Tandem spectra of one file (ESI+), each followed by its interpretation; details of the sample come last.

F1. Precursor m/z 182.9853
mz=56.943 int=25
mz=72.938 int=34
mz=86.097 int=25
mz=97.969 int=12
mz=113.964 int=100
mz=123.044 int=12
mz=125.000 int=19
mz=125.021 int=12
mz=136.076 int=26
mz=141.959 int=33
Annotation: Likely inorganic or metal-containing ion. tR 1.5 min.

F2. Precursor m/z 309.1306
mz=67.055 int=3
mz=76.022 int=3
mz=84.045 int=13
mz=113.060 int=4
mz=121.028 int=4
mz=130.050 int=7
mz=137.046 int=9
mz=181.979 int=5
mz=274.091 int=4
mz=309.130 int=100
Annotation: Low-mass fragments fit 130.050 C5H8NO3+, 113.060 C6H9O2+, 84.045 C4H6NO+, 67.055 C5H7+. Ranked ion formulas (unconfirmed): C12H25N2O3S2+ 0.34. tR 1.5 min.

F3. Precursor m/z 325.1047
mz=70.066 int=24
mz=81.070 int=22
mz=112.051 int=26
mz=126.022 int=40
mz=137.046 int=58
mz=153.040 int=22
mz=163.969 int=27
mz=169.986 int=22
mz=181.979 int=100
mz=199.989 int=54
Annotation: Low-mass fragments fit 112.051 C4H6N3O+, 81.070 C6H9+, 70.066 C4H8N+. tR 1.5 min.

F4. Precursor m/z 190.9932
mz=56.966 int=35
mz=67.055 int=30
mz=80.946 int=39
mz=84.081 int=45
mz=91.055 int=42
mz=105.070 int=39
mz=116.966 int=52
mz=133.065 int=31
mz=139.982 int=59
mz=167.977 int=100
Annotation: Likely inorganic or metal-containing ion. This scan alone may not settle the call. tR 1.5 min.

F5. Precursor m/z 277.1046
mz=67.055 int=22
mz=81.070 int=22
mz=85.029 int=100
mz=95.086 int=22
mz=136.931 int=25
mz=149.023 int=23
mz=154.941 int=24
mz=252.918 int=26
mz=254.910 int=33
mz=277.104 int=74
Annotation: Low-mass fragments fit 95.086 C7H11+, 85.029 C4H5O2+, 81.070 C6H9+, 67.055 C5H7+. tR 1.5 min.

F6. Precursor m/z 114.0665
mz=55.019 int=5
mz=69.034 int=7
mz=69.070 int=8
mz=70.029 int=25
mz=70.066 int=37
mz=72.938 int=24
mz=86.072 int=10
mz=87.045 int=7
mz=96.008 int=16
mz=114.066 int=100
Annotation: Tentative composition C4H8N3O+. tR 1.5 min.

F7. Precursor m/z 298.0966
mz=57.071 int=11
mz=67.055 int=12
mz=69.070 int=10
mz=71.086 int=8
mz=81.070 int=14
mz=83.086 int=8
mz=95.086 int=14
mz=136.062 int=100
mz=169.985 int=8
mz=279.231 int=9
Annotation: Likely 5'-methylthioadenosine, CSCC1OC(n2cnc3c(N)ncnc32)C(O)C1O (C11H15N5O3S, [M+H]+). Likely class: 5'-deoxyribonucleosides. tR 1.5 min.
Fragment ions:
- 57.071 = C4H9+
- 67.055 = C5H7+
- 69.070 = C5H9+
- 71.086 = C5H11+
- 81.070 = C6H9+
- 83.086 = C6H11+
- 95.086 = C7H11+
- 136.062 = C5H6N5+ protonated adenine
Structure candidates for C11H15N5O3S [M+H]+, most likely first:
- 79% 5'-methylthioadenosine, CSCC1OC(n2cnc3c(N)ncnc32)C(O)C1O
- 21% none of these

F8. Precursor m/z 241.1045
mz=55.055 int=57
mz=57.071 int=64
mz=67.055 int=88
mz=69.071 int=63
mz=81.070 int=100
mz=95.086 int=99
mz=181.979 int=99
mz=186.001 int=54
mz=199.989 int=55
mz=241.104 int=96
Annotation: Low-mass fragments fit 95.086 C7H11+, 81.070 C6H9+, 69.071 C5H9+, 67.055 C5H7+, 57.071 C4H9+, 55.055 C4H7+. tR 1.6 min.

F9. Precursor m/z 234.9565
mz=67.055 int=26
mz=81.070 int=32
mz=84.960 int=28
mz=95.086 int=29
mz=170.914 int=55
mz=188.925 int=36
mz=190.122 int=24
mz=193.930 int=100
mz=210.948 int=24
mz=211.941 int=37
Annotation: Likely iron adduct ion: FeC5H8N2O3Cl+. This scan alone may not settle the call. tR 1.6 min.

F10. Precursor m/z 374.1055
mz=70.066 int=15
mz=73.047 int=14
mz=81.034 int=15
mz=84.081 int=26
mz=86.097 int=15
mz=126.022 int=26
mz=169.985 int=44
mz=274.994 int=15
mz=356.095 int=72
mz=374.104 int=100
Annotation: Low-mass fragments fit 86.097 C5H12N+, 84.081 C5H10N+, 81.034 C5H5O+, 70.066 C4H8N+. tR 1.6 min.

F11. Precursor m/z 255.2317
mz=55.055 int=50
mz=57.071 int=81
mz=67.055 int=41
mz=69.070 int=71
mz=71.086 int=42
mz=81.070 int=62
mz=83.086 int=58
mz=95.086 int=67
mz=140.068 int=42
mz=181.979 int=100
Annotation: Low-mass fragments fit 95.086 C7H11+, 83.086 C6H11+, 81.070 C6H9+, 71.086 C5H11+, 69.070 C5H9+, 67.055 C5H7+, 57.071 C4H9+, 55.055 C4H7+. tR 1.6 min.

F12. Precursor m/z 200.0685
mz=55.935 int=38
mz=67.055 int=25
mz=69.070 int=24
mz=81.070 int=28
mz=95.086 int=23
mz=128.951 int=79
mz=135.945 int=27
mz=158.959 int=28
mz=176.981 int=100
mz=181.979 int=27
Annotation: Low-mass fragments fit 81.070 C6H9+, 69.070 C5H9+, 67.055 C5H7+. tR 1.6 min.

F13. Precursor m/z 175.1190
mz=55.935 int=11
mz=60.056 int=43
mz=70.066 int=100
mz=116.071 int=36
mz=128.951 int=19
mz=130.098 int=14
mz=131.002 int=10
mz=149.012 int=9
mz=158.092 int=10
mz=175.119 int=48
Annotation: Likely Arginine, NC(N)=NCCCC(N)C(=O)O (C6H14N4O2, [M+H]+). Likely class: Carboxylic acids and derivatives. tR 1.6 min.
Fragment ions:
- 70.066 = C4H8N+ (C2H7N3O2 lost)
- 116.071 = C5H10NO2+ (CH5N3 lost)
- 130.098 = C5H12N3O+ (CH3NO lost)
- 158.092 = C6H12N3O2+ (NH3 lost)
- 175.119 = C6H15N4O2+ precursor
Structure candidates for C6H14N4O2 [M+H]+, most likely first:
- 80% Arginine, NC(N)=NCCCC(N)C(=O)O
- 20% none of these

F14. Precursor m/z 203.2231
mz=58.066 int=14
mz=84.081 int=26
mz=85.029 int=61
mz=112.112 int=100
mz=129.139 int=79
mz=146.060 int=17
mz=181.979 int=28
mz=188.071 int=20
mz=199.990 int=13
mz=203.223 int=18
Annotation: Ion formula C10H27N4+; adduct and structure open. Much of the strong signal is not assigned to this ion. tR 1.6 min.

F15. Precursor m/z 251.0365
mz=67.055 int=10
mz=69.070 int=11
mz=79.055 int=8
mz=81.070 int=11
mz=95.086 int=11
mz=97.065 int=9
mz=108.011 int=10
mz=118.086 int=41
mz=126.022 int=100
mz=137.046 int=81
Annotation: Likely Taurine, NCCS(=O)(=O)O (C2H7NO3S, [2M+H]+). Another ion of the same compound would help confirm this. tR 1.6 min.
Fragment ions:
- 108.011 = C2H6NO2S+ (C2H9NO4S lost)
- 126.022 = C2H8NO3S+ (C2H7NO3S lost)
- 137.046 = C4H9O5+ (H6N2OS2 lost)

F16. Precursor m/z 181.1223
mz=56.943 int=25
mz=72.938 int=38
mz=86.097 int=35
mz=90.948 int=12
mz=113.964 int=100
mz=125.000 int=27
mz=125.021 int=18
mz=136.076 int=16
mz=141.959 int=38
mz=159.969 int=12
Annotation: Low-mass fragments fit 86.097 C5H12N+. tR 1.7 min.

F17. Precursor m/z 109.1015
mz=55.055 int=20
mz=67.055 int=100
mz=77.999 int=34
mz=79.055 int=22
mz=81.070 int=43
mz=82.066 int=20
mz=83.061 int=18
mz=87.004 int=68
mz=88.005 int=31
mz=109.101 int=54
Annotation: Tentative composition C8H13+. This scan alone may not settle the call. tR 1.7 min.

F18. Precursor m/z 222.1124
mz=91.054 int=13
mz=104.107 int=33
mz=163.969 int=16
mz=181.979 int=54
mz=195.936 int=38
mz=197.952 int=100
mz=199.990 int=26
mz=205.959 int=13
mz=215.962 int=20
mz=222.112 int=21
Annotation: Ion formula C12H16NO3+; adduct and structure open. This scan alone may not settle the call. Much of the strong signal is not assigned to this ion. tR 1.7 min.

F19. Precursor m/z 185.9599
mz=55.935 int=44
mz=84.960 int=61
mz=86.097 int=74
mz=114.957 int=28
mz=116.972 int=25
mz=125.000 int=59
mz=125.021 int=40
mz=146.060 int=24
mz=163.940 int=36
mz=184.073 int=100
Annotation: No annotation. tR 1.7 min.

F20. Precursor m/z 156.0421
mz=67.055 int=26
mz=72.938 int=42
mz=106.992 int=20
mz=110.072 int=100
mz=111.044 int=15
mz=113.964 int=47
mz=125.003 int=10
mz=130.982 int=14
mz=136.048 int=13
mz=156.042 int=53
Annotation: Low-mass fragments fit 111.044 C6H7O2+. tR 1.7 min.

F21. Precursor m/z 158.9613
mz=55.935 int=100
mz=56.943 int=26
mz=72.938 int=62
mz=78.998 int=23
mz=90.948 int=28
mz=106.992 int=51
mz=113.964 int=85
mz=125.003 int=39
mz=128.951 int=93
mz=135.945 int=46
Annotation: Likely inorganic or metal-containing ion. tR 1.7 min.

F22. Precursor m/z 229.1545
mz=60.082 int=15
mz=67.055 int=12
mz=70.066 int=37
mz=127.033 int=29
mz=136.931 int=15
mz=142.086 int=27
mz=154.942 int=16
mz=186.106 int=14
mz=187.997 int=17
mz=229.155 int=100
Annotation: Tentative composition C11H21N2O3+. tR 1.7 min.
Fragment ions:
- 60.082 = C3H10N+ (C8H11NO3 lost)
- 67.055 = C5H7+ (C6H14N2O3 lost)
- 70.066 = C4H8N+ (C7H13NO3 lost)
- 142.086 = C7H12NO2+ (C4H9NO lost)
- 229.155 = C11H21N2O3+ precursor

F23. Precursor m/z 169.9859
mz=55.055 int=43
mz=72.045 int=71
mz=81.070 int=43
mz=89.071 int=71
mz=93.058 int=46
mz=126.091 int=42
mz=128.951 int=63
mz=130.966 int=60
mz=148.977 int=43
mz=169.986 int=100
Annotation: Unknown. tR 1.7 min.

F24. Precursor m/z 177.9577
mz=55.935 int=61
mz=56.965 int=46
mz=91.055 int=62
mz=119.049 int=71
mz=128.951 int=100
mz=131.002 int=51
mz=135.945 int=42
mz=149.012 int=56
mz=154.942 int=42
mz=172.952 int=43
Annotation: Not annotated. tR 1.7 min.

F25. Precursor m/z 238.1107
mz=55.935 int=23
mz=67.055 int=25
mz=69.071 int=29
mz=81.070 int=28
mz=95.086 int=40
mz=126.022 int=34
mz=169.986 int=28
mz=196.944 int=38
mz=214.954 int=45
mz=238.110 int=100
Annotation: Low-mass fragments fit 95.086 C7H11+, 81.070 C6H9+, 69.071 C5H9+, 67.055 C5H7+. tR 1.7 min.

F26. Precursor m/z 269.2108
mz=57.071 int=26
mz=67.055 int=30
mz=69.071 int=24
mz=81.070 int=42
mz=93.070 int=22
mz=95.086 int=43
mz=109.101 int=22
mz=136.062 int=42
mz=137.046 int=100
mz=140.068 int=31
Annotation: Ion formula C16H29O3+; adduct and structure open. tR 1.7 min.
Fragment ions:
- 57.071 = C4H9+
- 67.055 = C5H7+
- 69.071 = C5H9+
- 81.070 = C6H9+ (C10H20O3 lost)
- 93.070 = C7H9+ (C9H20O3 lost)
- 95.086 = C7H11+ (C9H18O3 lost)
- 109.101 = C8H13+ (C8H16O3 lost)

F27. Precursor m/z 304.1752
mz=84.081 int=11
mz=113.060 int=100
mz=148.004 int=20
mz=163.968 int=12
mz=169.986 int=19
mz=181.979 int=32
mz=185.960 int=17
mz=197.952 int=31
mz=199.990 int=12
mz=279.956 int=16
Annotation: Likely C=C(C)C(=O)OCCOCCOCCOC(=O)C(=C)C (C14H22O6, [M+NH4]+). tR 1.8 min.

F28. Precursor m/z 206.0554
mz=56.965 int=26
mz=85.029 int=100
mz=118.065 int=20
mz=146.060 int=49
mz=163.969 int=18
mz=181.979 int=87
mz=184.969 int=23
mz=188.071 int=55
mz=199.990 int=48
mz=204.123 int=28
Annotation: Tentative composition C5H14NNaO4P+. The call may need more than this one scan. Much of the strong signal is not assigned to this ion. tR 1.8 min.

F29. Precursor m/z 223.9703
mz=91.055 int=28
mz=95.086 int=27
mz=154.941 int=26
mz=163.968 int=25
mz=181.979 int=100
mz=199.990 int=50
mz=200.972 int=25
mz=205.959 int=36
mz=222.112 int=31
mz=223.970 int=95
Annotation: No annotation. tR 1.8 min.

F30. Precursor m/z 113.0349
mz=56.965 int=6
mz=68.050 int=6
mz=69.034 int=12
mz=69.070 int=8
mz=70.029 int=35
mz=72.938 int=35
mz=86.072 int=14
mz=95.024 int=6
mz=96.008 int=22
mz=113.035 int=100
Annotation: Likely Uracil, O=c1cc[nH]c(=O)[nH]1 (C4H4N2O2, [M+H]+). tR 1.8 min.

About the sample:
Source: Mus musculus
Mass spectrometer: Q Exactive
Treatment: carnitine
Method: C8 column, positive mode, Q Exactive
Latitude and longitude as deposited: 35.19 N, 97.44 W
Material: heart slices
Extract: methanol-water (1:1)
Study: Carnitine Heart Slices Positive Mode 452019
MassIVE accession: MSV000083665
